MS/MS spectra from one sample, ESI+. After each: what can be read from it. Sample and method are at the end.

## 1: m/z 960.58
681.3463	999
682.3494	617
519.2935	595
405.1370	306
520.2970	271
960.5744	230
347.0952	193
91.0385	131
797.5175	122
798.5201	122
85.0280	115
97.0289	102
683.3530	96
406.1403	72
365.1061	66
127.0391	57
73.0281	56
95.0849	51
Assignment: Small ions: 127.0391 C6H7O3+, 97.0289 C5H5O2+, 85.0280 C4H5O2+, 73.0281 C3H5O2+. No confident formula. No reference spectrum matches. It comes off at 511 s.

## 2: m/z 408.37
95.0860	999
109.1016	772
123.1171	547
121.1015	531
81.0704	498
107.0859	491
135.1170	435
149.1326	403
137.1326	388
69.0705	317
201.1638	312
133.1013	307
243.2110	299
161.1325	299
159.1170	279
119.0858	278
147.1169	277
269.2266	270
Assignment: Best ion formula, uncertain: C30H47+. The selected precursor is its M+1 isotope peak. Confidence 0.87. It comes off at 512 s.

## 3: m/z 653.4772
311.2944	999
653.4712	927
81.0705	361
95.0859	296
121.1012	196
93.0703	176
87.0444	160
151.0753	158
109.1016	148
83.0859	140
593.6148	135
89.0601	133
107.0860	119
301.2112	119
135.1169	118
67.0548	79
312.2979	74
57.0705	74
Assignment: Small ions: 135.1169 C10H15+, 109.1016 C8H13+, 107.0860 C8H11+, 95.0859 C7H11+, 93.0703 C7H9+, 89.0601 C4H9O2+, 87.0444 C4H7O2+, 83.0859 C6H11+. No confident formula. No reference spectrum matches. It comes off at 513 s.

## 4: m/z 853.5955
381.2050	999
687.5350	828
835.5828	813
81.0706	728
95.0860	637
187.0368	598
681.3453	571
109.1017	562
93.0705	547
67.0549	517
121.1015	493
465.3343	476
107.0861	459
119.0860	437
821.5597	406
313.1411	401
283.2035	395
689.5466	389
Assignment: Small ions: 119.0860 C9H11+, 109.1017 C8H13+, 95.0860 C7H11+. No confident formula. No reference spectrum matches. It comes off at 514 s.

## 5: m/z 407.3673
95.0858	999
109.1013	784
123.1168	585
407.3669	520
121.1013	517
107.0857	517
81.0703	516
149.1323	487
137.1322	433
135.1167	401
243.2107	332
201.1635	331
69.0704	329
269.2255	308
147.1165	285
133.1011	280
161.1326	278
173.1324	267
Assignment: Small ions: 173.1324 C13H17+, 161.1326 C12H17+, 149.1323 C11H17+, 147.1165 C11H15+, 137.1322 C10H17+, 135.1167 C10H15+, 133.1011 C10H13+, 123.1168 C9H15+, 109.1013 C8H13+, 107.0857 C8H11+, 95.0858 C7H11+, 81.0703 C6H9+. No confident formula. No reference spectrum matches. It comes off at 514 s.

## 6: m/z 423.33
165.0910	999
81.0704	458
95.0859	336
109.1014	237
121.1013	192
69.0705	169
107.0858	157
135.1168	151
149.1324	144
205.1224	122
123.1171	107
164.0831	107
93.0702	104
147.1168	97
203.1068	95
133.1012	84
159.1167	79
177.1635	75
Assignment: Small ions: 159.1167 C12H15+, 149.1324 C11H17+, 147.1168 C11H15+, 135.1168 C10H15+, 133.1012 C10H13+, 123.1171 C9H15+, 109.1014 C8H13+, 107.0858 C8H11+, 95.0859 C7H11+, 93.0702 C7H9+, 81.0704 C6H9+. No confident formula. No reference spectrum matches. It comes off at 515 s.

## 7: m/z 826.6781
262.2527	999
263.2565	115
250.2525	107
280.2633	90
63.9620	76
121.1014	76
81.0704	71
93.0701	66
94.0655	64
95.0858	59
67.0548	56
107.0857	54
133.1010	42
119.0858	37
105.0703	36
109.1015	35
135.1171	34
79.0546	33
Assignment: Small ions: 107.0857 C8H11+, 95.0858 C7H11+, 94.0655 C6H8N+, 93.0701 C7H9+. No confident formula. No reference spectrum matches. It comes off at 516 s.

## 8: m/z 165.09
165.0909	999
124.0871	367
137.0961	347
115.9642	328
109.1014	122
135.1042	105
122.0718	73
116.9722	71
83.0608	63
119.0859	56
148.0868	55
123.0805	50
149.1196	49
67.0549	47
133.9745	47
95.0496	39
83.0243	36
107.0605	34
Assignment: Small ions: 148.0868 C8H10N3+, 137.0961 C9H13O+, 124.0871 C6H10N3+, 123.0805 C8H11O+, 119.0859 C9H11+, 109.1014 C8H13+, 107.0605 C6H7N2+, 95.0496 C6H7O+. No confident formula. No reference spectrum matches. It comes off at 516 s.

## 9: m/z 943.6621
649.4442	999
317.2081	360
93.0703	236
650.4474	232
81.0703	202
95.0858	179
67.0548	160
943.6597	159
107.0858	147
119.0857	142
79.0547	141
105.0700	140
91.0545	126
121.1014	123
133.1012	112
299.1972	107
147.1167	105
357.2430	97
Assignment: Small ions: 147.1167 C11H15+, 133.1012 C10H13+, 119.0857 C9H11+, 107.0858 C8H11+, 105.0700 C8H9+, 95.0858 C7H11+, 93.0703 C7H9+, 91.0545 C7H7+, 81.0703 C6H9+, 79.0547 C6H7+. No confident formula. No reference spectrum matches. It comes off at 517 s.

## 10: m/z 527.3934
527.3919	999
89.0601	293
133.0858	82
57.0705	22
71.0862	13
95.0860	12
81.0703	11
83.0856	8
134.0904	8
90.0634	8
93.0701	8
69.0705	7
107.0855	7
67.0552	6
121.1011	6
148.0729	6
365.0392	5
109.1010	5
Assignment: Small ions: 133.0858 C6H13O3+, 89.0601 C4H9O2+. No confident formula. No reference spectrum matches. It comes off at 518 s.

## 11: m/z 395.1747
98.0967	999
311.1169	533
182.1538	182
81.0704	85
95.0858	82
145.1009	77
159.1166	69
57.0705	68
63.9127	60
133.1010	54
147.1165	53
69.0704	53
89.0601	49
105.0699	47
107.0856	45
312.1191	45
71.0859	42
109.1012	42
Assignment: Small ions: 159.1166 C12H15+, 147.1165 C11H15+, 145.1009 C11H13+, 133.1010 C10H13+, 98.0967 C6H12N+, 95.0858 C7H11+, 81.0704 C6H9+. No confident formula. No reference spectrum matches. It comes off at 518 s.

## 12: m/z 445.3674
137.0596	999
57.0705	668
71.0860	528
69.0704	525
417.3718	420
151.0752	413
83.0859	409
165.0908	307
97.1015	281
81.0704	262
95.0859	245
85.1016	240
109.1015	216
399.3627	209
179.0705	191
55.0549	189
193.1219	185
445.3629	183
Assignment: Small ions: 109.1015 C8H13+, 97.1015 C7H13+, 95.0859 C7H11+, 85.1016 C6H13+, 83.0859 C6H11+. No confident formula. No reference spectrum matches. It comes off at 518 s.

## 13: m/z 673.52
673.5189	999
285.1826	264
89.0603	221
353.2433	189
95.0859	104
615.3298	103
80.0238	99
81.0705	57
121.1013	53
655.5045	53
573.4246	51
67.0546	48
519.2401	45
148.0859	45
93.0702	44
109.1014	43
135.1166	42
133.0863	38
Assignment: Small ions: 135.1166 C10H15+, 133.0863 C6H13O3+, 109.1014 C8H13+, 95.0859 C7H11+, 93.0702 C7H9+, 67.0546 C5H7+. No confident formula. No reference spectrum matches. It comes off at 519 s.

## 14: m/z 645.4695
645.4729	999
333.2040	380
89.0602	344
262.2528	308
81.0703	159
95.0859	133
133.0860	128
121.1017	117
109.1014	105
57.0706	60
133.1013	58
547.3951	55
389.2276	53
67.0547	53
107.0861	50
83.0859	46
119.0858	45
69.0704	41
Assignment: Small ions: 133.1013 C10H13+, 133.0860 C6H13O3+, 119.0858 C9H11+, 109.1014 C8H13+, 95.0859 C7H11+, 89.0602 C4H9O2+, 83.0859 C6H11+, 81.0703 C6H9+. No confident formula. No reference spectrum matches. It comes off at 519 s.

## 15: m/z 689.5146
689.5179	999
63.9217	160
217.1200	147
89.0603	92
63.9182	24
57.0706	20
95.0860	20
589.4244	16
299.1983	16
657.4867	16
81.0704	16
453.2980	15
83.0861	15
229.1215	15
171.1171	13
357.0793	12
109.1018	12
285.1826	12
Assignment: Small ions: 171.1171 C13H15+, 95.0860 C7H11+, 81.0704 C6H9+. No confident formula. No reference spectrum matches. It comes off at 520 s.

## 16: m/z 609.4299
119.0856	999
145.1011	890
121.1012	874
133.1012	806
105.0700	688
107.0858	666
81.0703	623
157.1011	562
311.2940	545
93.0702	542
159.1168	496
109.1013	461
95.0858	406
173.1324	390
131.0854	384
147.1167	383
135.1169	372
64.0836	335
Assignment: Small ions: 173.1324 C13H17+, 159.1168 C12H15+, 157.1011 C12H13+, 147.1167 C11H15+, 145.1011 C11H13+, 135.1169 C10H15+, 133.1012 C10H13+, 131.0854 C10H11+, 119.0856 C9H11+, 109.1013 C8H13+, 107.0858 C8H11+, 105.0700 C8H9+, 95.0858 C7H11+, 93.0702 C7H9+, 81.0703 C6H9+. No confident formula. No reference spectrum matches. It comes off at 520 s.

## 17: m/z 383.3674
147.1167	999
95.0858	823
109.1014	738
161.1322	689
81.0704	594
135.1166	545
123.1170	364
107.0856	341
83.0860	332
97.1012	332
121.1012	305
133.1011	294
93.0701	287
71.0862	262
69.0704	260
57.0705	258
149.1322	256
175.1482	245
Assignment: Small ions: 161.1322 C12H17+, 149.1322 C11H17+, 147.1167 C11H15+, 135.1166 C10H15+, 133.1011 C10H13+, 123.1170 C9H15+, 109.1014 C8H13+, 107.0856 C8H11+, 97.1012 C7H13+, 95.0858 C7H11+, 93.0701 C7H9+, 83.0860 C6H11+. No confident formula. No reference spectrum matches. It comes off at 520 s.

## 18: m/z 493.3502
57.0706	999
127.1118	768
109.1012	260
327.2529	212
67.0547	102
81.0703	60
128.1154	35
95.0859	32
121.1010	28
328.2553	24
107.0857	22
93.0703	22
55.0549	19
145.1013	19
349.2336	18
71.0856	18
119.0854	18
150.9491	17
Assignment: Small ions: 127.1118 C8H15O+, 109.1012 C8H13+, 81.0703 C6H9+. No confident formula. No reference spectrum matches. It comes off at 521 s.

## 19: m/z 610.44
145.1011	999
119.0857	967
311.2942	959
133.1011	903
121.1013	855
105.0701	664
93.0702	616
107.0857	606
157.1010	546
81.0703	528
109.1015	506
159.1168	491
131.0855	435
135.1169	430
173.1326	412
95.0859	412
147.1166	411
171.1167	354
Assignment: Small ions: 173.1326 C13H17+, 171.1167 C13H15+, 159.1168 C12H15+, 157.1010 C12H13+, 147.1166 C11H15+, 145.1011 C11H13+, 135.1169 C10H15+, 133.1011 C10H13+, 131.0855 C10H11+, 119.0857 C9H11+, 109.1015 C8H13+, 107.0857 C8H11+, 105.0701 C8H9+, 95.0859 C7H11+, 93.0702 C7H9+, 81.0703 C6H9+. No confident formula. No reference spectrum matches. It comes off at 521 s.

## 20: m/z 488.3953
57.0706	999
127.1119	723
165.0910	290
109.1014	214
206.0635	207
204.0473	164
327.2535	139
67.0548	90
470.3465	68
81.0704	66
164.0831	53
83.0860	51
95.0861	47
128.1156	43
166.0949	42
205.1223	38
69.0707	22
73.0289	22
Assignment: Small ions: 165.0910 C10H13O2+, 127.1119 C8H15O+, 109.1014 C8H13+, 83.0860 C6H11+. No confident formula. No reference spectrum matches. It comes off at 521 s.

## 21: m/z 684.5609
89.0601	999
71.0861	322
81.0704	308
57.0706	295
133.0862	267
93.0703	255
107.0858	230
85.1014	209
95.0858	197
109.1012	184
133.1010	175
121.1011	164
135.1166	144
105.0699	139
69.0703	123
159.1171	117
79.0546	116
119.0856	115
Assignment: Small ions: 159.1171 C12H15+, 135.1166 C10H15+, 133.1010 C10H13+, 133.0862 C6H13O3+, 119.0856 C9H11+, 109.1012 C8H13+, 107.0858 C8H11+, 105.0699 C8H9+, 95.0858 C7H11+, 93.0703 C7H9+, 89.0601 C4H9O2+, 85.1014 C6H13+, 79.0546 C6H7+, 69.0703 C5H9+. No confident formula. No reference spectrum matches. It comes off at 521 s.

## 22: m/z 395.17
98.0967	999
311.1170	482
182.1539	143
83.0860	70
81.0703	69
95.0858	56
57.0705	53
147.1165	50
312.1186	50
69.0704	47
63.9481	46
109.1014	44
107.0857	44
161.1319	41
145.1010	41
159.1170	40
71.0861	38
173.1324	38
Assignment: Small ions: 98.0967 C6H12N+, 95.0858 C7H11+, 83.0860 C6H11+, 81.0703 C6H9+. No confident formula. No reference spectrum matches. It comes off at 522 s.

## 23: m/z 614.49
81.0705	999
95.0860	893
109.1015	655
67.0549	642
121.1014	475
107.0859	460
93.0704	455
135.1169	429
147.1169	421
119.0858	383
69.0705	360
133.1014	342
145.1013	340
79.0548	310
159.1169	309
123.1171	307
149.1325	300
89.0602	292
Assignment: Small ions: 159.1169 C12H15+, 149.1325 C11H17+, 147.1169 C11H15+, 145.1013 C11H13+, 135.1169 C10H15+, 133.1014 C10H13+, 123.1171 C9H15+, 119.0858 C9H11+, 109.1015 C8H13+, 107.0859 C8H11+, 95.0860 C7H11+, 93.0704 C7H9+, 89.0602 C4H9O2+. No confident formula. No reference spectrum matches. It comes off at 524 s.

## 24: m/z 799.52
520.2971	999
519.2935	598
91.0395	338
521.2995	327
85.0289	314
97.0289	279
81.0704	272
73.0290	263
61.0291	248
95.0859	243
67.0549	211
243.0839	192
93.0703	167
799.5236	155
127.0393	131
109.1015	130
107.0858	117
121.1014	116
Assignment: Small ions: 127.0393 C6H7O3+, 109.1015 C8H13+, 107.0858 C8H11+, 97.0289 C5H5O2+, 95.0859 C7H11+, 93.0703 C7H9+, 91.0395 C3H7O3+. No confident formula. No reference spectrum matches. It comes off at 524 s.

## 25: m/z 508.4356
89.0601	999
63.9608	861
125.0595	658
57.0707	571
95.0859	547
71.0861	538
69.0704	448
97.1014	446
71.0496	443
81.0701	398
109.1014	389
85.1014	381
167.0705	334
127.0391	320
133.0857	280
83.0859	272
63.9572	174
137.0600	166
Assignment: Small ions: 167.0705 C9H11O3+, 137.0600 C8H9O2+, 133.0857 C6H13O3+, 127.0391 C6H7O3+, 125.0595 C7H9O2+, 109.1014 C8H13+, 97.1014 C7H13+, 95.0859 C7H11+, 89.0601 C4H9O2+, 85.1014 C6H13+, 83.0859 C6H11+, 81.0701 C6H9+, 71.0496 C4H7O+. No confident formula. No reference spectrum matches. It comes off at 525 s.

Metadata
Species: Euphorbiaceae
MS platform: Q-Exactive Plus
Preparation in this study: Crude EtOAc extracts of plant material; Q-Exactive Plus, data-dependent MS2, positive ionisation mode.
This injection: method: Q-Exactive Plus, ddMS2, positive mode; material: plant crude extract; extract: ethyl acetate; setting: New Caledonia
Study: New Caledonian Euphorbiaceae part1
